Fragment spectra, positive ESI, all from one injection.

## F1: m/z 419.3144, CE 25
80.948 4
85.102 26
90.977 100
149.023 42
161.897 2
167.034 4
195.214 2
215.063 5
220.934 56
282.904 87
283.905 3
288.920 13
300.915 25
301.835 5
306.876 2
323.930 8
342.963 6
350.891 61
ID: Composition C26H43O4+; not identified further. Much of the strong signal is not assigned to this ion. The spectrum may be mixed. Elutes at 6.4 min.

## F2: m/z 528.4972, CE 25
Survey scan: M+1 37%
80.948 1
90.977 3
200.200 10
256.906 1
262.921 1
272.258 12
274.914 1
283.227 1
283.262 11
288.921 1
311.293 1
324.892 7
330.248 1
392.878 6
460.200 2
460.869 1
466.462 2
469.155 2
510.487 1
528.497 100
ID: Tentative formulas, best first: C32H66NO4+ 0.91. Top candidate: [M+H]+ of C32H65NO4. Under C32H66NO4+: assigned ions: 510.487 C32H64NO3+, 466.462 C30H60NO2+, 283.262 C18H35O2+, 283.227 C17H31O3+, 272.258 C16H34NO2+, 200.200 C12H26NO+. Elutes at 6.4 min.

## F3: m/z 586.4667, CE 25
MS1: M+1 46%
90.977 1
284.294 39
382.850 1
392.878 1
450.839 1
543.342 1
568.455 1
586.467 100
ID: Tentative formulas, best first: C33H64NO7+ 0.91. Top candidate: [M+H]+ of C33H63NO7. Elutes at 6.4 min.

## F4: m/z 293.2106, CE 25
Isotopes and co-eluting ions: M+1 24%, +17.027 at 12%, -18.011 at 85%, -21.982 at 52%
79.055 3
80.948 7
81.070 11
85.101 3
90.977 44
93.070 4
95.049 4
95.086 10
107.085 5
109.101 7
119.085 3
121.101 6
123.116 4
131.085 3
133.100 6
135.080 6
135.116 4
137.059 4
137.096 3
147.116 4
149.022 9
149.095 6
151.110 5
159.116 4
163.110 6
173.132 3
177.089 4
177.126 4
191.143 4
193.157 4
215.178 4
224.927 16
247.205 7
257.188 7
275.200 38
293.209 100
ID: Low-mass fragments fit 147.116 C11H15+, 121.101 C9H13+, 119.085 C9H11+, 109.101 C8H13+, 95.086 C7H11+, 95.049 C6H7O+, 93.070 C7H9+, 85.101 C6H13+, 81.070 C6H9+, 79.055 C6H7+. Elutes at 6.4 min.

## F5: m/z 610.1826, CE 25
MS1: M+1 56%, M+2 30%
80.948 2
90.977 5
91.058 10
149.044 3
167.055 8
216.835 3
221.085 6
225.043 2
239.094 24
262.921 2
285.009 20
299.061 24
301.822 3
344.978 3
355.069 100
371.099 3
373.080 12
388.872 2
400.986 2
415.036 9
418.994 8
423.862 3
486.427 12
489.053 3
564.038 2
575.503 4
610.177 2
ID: Reads as siloxane background ion. (p = 0.95). Elutes at 6.4 min.

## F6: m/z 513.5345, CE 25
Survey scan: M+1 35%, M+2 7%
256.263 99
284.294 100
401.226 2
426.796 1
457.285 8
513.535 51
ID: Tentative formulas, best first: C32H69N2O2+ 0.48. Elutes at 6.4 min.

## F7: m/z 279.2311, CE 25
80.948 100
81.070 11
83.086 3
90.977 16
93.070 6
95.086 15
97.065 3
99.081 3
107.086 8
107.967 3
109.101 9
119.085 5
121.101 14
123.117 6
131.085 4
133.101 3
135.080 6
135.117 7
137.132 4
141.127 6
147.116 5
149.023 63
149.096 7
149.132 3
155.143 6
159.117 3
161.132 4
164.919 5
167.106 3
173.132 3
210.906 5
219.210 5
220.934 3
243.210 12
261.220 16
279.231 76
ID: Composition C18H31O2+; not identified further. The spectrum may be mixed. Elutes at 6.4 min.

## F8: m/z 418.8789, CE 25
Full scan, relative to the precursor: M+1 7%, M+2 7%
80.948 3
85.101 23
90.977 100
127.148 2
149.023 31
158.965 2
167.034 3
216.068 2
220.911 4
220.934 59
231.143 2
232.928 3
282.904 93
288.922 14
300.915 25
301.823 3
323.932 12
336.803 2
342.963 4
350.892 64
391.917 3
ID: Reads as inorganic or metal-containing ion. (p = 0.80). Elutes at 6.4 min.

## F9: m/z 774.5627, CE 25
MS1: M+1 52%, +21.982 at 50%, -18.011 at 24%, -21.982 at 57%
86.097 4
90.977 1
125.000 2
184.073 100 C5H15NO4P+
185.075 1
215.132 1
301.833 1
756.549 4
774.563 4 C42H81NO9P+ precursor
ID: Likely formula C42H80NO9P ([M+H]+, ion C42H81NO9P+). (p = 0.85). Elutes at 6.4 min.

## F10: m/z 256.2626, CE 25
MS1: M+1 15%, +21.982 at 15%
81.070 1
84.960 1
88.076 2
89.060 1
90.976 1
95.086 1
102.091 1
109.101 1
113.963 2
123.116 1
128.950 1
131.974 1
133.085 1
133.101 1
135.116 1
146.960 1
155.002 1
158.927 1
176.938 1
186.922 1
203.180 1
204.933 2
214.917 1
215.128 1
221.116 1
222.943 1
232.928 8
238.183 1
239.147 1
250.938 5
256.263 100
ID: Ion formula probably C16H34NO+. This spectrum alone may not be enough to confirm it. Elutes at 6.4 min.

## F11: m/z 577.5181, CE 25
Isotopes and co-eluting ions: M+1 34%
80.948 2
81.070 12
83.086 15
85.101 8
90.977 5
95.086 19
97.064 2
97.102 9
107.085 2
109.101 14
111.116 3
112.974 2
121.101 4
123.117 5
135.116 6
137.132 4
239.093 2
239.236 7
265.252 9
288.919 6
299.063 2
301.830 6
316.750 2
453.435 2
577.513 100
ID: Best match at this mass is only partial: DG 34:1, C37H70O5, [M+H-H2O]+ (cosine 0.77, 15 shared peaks). Tentative formulas, best first: C37H69O4+ 0.87. Under C37H69O4+: main product ions: 265.252 C18H33O+, 137.132 C10H17+, 135.116 C10H15+, 123.117 C9H15+, 121.101 C9H13+, 111.116 C8H15+, 109.101 C8H13+, 107.085 C8H11+, 97.102 C7H13+, 97.064 C6H9O+, 95.086 C7H11+, 85.101 C6H13+, 83.086 C6H11+, 81.070 C6H9+. Elutes at 6.4 min.

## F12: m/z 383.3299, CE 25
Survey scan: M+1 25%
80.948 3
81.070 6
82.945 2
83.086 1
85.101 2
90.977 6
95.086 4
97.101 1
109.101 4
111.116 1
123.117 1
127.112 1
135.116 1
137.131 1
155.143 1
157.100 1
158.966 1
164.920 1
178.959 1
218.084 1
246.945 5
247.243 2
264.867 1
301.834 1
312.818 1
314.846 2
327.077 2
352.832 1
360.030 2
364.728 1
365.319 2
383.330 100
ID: Ion formula probably C27H43O+. This scan alone may not settle the call. Elutes at 6.4 min.

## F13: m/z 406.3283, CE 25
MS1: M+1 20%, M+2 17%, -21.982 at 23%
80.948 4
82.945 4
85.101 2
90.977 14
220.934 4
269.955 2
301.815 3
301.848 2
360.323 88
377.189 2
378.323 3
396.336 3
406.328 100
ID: Composition C23H45NNaO3+; not identified further. Another ion of the same compound would help confirm this. Elutes at 6.4 min.

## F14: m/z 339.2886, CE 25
80.948 9
81.070 23 C6H9+
82.074 6
82.945 6
83.086 38 C6H11+
84.089 9
85.102 10 C6H13+
90.977 6
93.070 7 C7H9+
95.086 29 C7H11+
97.065 7 C6H9O+
97.101 32 C7H13+
98.105 13
100.076 13
107.086 7 C8H11+
109.101 25 C8H13+
110.105 8
111.081 8 C7H11O+
111.117 23 C8H15+
112.120 10
114.092 11
121.101 17 C9H13+
123.116 11 C9H15+
125.096 6 C8H13O+
125.133 7 C9H17+
128.107 8
135.117 22 C10H15+
136.120 9
139.112 7 C9H15O+
149.132 15 C11H17+
150.136 9
163.148 8 C12H19+
279.232 8 C18H31O2+ (C3H8O lost)
304.307 57
322.318 55
339.290 100 C21H39O3+ precursor
ID: Composition C21H39O3+; not identified further. (p = 1.00) The spectrum may be mixed. Elutes at 6.4 min.

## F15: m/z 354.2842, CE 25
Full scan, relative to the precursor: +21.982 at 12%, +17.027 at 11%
80.948 3
82.945 1
87.044 5 C4H7O2+
88.077 1
90.977 12
91.058 3
95.086 2
97.101 1
101.096 3
103.075 100 C5H11O2+
104.896 1
109.101 1
116.107 2
119.070 4 C5H11O3+
156.948 2
163.132 3
175.133 4 C9H19O3+
204.957 1
214.820 3
215.866 1
240.884 1
258.894 3
285.008 5
301.814 2
301.847 1
325.876 3
354.282 2 C17H40NO6+ precursor
ID: Ion formula probably C17H40NO6+. (p = 0.67). Elutes at 6.5 min.
Ranked candidates for C17H36O6 [M+NH4]+: CCCCOCCOCCOCOCCOCCOCCCC 0.33; not listed 0.67

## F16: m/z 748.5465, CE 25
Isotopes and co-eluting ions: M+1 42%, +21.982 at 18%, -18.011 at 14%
86.097 3
184.073 100 C5H15NO4P+
301.825 1
730.536 1
748.553 5 C40H79NO9P+ precursor
ID: A weak lead: PC 32:1;O, C40H78NO9P, [M+H]+. (p = 0.80). Elutes at 6.4 min.

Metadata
Sample origin: Homo sapiens
MS platform: ABI Sciex 6600 TripleTOF
Study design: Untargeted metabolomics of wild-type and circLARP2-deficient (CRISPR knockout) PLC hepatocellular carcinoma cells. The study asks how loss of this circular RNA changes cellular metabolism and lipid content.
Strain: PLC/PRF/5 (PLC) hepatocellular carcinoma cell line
Material: Cultured cells
Genotype: circLARP2 knockout
Sample metadata: chromatography: HILIC; ACQUITY UPLC BEH Amide (100 x 2.1mm,1.7um)
Title: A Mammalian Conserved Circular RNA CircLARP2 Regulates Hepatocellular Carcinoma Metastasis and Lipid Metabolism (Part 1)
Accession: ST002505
